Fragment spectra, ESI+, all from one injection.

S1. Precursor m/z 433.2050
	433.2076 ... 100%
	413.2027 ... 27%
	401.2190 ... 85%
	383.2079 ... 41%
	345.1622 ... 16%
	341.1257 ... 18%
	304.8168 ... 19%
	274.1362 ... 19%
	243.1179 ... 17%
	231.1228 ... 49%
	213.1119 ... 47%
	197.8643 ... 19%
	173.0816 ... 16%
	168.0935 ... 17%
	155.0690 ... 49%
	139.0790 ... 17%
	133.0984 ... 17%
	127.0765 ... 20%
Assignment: Composition C20H33O10+; not identified further. A better scan would help confirm this. Observed at 4.2 min.

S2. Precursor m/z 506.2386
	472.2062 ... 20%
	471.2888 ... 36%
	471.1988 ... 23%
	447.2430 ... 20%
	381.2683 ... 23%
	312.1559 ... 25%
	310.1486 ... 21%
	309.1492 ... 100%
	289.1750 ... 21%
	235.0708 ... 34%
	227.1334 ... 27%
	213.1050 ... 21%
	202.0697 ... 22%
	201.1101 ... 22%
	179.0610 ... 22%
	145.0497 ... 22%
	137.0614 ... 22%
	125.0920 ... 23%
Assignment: Ion formula probably C26H36NO9+. Observed at 4.1 min.

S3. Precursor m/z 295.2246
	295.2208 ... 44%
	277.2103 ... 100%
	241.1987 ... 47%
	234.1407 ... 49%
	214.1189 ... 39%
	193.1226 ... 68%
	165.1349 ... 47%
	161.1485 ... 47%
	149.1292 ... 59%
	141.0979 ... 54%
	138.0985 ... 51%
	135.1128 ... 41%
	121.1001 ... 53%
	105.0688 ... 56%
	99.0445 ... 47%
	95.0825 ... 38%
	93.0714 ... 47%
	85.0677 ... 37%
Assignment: Ion formula probably C18H31O3+. A better scan would help confirm this. Some main peaks are unassigned, so the spectrum may be mixed. Observed at 4.3 min.

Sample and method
Source: Homo sapiens
Mass spectrometer: maXis
Time: week 8.5
Material: skin swab, Arm
Clinical group: healthy
Treatment: personal products resumed
Method: C18 positive ESI, maXis Q-TOF
Data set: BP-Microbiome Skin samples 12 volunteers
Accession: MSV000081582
